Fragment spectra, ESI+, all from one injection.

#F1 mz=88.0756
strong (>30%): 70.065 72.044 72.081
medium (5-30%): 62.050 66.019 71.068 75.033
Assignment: By mass alone: 72.081 C4H10N+, 72.044 C3H6NO+, 70.065 C4H8N+. Commonly read as 70.065 (proline immonium), though other structures fit. No confident formula. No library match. It comes off at 853 s.

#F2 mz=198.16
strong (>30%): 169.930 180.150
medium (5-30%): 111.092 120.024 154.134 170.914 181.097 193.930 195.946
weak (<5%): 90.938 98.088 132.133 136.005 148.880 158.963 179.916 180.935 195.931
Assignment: By mass alone: 111.092 C6H11N2+. No confident formula. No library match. It comes off at 942 s.

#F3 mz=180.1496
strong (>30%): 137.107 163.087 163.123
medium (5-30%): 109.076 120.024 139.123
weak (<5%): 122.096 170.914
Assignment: By mass alone: 163.123 C10H15N2+, 139.123 C8H15N2+, 137.107 C8H13N2+, 109.076 C6H9N2+. No confident formula. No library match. It comes off at 817 s.

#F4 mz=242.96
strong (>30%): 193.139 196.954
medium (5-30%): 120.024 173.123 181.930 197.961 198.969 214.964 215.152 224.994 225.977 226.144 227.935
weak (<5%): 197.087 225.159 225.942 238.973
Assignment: Reads as iron adduct ion (FeC7H7O6+). Confidence 0.52. It comes off at 944 s.

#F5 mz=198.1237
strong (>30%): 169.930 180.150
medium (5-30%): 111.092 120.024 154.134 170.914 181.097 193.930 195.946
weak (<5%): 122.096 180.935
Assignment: By mass alone: 111.092 C6H11N2+. No confident formula. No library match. It comes off at 824 s.

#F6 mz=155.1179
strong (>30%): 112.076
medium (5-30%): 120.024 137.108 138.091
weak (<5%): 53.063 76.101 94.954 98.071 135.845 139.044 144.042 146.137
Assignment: By mass alone: 137.108 C8H13N2+. No confident formula. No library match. It comes off at 854 s.

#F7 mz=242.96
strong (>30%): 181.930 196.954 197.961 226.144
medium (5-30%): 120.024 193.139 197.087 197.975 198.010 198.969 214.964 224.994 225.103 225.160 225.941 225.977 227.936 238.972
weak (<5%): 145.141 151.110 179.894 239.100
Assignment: Reads as iron adduct ion (FeC7H7O6+). Confidence 0.52. It comes off at 875 s.

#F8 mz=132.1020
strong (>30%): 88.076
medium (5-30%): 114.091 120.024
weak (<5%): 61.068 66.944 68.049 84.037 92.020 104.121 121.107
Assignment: By mass alone: 88.076 C4H10NO+. No confident formula. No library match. It comes off at 913 s.

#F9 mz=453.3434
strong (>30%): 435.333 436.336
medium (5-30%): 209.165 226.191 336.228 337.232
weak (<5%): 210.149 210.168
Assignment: No confident formula. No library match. It comes off at 845 s.

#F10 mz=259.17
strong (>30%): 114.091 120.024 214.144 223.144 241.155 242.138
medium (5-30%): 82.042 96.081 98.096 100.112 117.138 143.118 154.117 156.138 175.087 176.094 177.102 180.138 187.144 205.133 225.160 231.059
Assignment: By mass alone: 117.138 C6H17N2+, 100.112 C6H14N+, 98.096 C6H12N+, 96.081 C6H10N+. No confident formula. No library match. It comes off at 825 s.

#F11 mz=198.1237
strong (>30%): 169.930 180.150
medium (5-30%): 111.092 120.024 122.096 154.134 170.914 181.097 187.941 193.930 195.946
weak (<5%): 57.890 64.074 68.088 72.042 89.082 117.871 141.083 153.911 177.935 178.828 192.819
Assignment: By mass alone: 122.096 C8H12N+, 111.092 C6H11N2+. No confident formula. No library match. It comes off at 947 s.

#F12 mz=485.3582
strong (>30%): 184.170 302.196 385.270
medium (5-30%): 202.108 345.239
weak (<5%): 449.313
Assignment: No confident formula. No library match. It comes off at 905 s.

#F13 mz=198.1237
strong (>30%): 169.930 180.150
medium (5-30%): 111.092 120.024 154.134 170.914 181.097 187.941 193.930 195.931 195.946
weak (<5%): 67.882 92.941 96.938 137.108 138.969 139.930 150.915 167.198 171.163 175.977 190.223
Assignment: By mass alone: 111.092 C6H11N2+. No confident formula. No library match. It comes off at 887 s.

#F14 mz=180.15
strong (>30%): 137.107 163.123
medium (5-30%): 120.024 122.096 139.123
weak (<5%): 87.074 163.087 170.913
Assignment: By mass alone: 163.123 C10H15N2+, 139.123 C8H15N2+, 137.107 C8H13N2+, 122.096 C8H12N+. No confident formula. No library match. It comes off at 943 s.

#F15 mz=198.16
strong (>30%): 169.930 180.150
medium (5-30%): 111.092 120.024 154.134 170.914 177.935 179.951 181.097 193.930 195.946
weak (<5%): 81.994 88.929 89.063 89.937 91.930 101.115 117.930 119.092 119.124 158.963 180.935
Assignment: By mass alone: 111.092 C6H11N2+. No confident formula. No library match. It comes off at 877 s.

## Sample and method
Source given for the study: environmental samples
Mass spectrometer: LTQ Orbitrap Velos Pro
Sample metadata: setting: Laurel stream; time: day 14; material: stream water; treatment: DBNPA biocide; microcosm type: biotic; health: hydraulic fracturing impacted
Title: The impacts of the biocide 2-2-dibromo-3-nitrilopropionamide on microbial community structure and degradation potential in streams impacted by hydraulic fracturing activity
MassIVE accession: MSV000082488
